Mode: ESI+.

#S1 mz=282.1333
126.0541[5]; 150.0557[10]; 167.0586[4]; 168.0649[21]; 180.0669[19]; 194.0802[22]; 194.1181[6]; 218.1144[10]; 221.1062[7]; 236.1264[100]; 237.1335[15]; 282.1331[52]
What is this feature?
C14H20NO5+; most likely C14H19NO5 as [M+H]+. No structure assigned. RT 3.8 min.

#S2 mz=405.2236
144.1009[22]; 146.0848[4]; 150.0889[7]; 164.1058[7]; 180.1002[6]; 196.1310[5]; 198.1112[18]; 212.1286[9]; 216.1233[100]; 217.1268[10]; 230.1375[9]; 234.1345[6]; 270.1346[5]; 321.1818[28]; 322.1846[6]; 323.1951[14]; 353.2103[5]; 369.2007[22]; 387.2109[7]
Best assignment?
Neutral losses: 2 H2O to 369.2007. Ranked ion formulas (unconfirmed): C18H33N2O8+ (82% of fragment height). The first would be C18H32N2O8 as [M+H]+. Under C18H33N2O8+: assigned ions: 387.2109 C18H31N2O7+, 369.2007 C18H29N2O6+, 323.1951 C17H27N2O4+, 321.1818 C17H25N2O4+, 270.1346 C13H20NO5+, 234.1345 C10H20NO5+, 230.1375 C11H20NO4+, 216.1233 C10H18NO4+, 212.1286 C11H18NO3+, 198.1112 C10H16NO3+, 144.1009 C7H14NO2+. RT 3.2 min.

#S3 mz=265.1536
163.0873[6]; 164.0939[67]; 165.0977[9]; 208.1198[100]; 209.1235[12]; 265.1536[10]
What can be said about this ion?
Ranked ion formulas (unconfirmed): C14H21N2O3+ (76% of fragment height). RT 3.3 min.

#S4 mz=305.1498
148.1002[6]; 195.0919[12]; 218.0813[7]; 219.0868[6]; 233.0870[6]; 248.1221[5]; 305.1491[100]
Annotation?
Best ion formula, uncertain: C16H21N2O4+. This ion alone may not settle the call. Estimated probability 0.50. RT 2.8 min.
Peaks: 305.1491 C16H21N2O4+ (precursor); 218.0813 C12H12NO3+; 195.0919 C13H11N2+; 148.1002 C9H12N2+•

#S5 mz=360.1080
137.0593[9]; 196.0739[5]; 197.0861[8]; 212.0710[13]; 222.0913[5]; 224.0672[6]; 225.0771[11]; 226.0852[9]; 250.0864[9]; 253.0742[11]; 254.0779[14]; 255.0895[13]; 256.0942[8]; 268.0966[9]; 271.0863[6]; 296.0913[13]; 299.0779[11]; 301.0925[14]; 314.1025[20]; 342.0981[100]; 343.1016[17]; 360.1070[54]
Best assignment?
C18H18NO7+; most likely C18H17NO7 as [M+H]+. No structure assigned. Class: Carboxylic acids and derivatives. A better scan would help confirm this. Estimated probability 0.92. RT 3.4 min.
Structure candidates for C18H17NO7 [M+H]+, most likely first: Clovamide, O=C(C=Cc1ccc(O)c(O)c1)NC(Cc1ccc(O)c(O)c1)C(=O)O (30%); something else (70%)
Peaks: 360.1070 C18H18NO7+ (precursor); 342.0981 C18H16NO6+; 314.1025 C17H16NO5+; 299.0779 C16H13NO5+•; 296.0913 C17H14NO4+; 268.0966 C16H14NO3+; 255.0895 C15H13NO3+•; 254.0779 C12H14O6+•; 253.0742 C15H11NO3+•; 250.0864 C16H12NO2+; 226.0852 C14H12NO2+; 225.0771 C11H13O5+; 222.0913 C15H12NO+; 212.0710 C13H10NO2+; 137.0593 C8H9O2+

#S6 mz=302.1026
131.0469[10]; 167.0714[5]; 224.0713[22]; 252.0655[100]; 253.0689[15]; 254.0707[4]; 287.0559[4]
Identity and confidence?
Best ion formula, uncertain: C16H16NO5+. Estimated probability 0.75. RT 4.1 min.
Structure candidates for C16H15NO5 [M+H]+, most likely first: COC(=O)c1ccc(C(O)c2cccc(N)c2)cc1C(=O)O (13%); something else (87%)
Peaks: 252.0655 C15H10NO3+; 224.0713 C14H10NO2+; 167.0714 C9H11O3+

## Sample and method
Source given for the study: food metagenome
Instrument: maXis
Setting: liquid
Food category: food_source_plant
Extract: ethanol-water (9:1)
Method: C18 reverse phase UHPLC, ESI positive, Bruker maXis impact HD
Material: Balsamic_vinegar
Study: GFOP - Food - Beverage - Data set 1
